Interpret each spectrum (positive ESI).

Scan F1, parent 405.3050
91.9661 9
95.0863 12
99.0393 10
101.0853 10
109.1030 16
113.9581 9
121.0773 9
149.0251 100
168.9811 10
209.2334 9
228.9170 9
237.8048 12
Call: Small ions: 121.0773 C7H9N2+, 95.0863 C7H11+. Retention 52.1 min.

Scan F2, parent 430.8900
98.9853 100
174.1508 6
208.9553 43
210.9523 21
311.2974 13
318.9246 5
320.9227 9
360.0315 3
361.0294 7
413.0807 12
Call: Reads as inorganic or metal-containing ion. Estimated probability 0.80. Retention 50.9 min.

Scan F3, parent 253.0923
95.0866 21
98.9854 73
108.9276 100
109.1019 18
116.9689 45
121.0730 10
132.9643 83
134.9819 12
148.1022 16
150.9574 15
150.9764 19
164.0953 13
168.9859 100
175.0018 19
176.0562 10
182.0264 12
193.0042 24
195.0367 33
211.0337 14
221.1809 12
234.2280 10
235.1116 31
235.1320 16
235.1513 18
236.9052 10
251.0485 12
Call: Small ions: 95.0866 C7H11+. Retention 50.5 min.

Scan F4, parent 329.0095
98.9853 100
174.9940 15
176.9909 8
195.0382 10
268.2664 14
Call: Tentative formulas, best first: C5H15KN4O6PS+, score 0.08. Retention 50.5 min.

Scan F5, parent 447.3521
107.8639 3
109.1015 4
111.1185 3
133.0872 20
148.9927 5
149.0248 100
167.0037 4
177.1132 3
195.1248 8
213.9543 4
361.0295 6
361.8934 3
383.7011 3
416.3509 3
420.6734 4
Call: Small ions: 133.0872 C6H13O3+. Possible markers: 133.0872 (polyethylene glycol unit). Tentative formulas, best first: C25H51O4S+, score 0.09. Retention 52.4 min.

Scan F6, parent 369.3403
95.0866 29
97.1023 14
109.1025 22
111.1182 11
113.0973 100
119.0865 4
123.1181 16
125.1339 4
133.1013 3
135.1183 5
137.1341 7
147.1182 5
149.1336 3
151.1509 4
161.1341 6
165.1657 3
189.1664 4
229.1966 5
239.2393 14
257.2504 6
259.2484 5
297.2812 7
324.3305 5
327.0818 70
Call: Small ions: 161.1341 C12H17+, 147.1182 C11H15+, 137.1341 C10H17+, 135.1183 C10H15+, 123.1181 C9H15+, 113.0973 C7H13O+, 111.1182 C8H15+, 109.1025 C8H13+, 97.1023 C7H13+, 95.0866 C7H11+. Retention 52.4 min.

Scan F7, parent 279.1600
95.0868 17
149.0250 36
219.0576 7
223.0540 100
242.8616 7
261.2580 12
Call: Likely formula C16H22O4 ([M+H]+, ion C16H23O4+). Retention 50.6 min.

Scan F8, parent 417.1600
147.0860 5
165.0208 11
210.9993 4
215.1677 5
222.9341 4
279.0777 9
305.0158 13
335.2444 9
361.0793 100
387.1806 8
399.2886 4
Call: Best ion formula, uncertain: C19H31O6P2+. A better scan would help confirm this. Much of the strong signal is not assigned to this ion. Retention 52.2 min.

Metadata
Species: Mus musculus
Acquired on: LTQ Orbitrap Velos
Preparation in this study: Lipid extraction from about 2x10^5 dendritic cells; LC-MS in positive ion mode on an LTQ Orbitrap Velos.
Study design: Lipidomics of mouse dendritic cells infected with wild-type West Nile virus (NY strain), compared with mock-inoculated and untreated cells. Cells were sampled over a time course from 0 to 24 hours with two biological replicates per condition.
Sample: method: lipidomics, positive mode, LTQ Orbitrap Velos; material: dendritic cells; treatment: West Nile virus wild type (WNV-NY); time: 8 h
Data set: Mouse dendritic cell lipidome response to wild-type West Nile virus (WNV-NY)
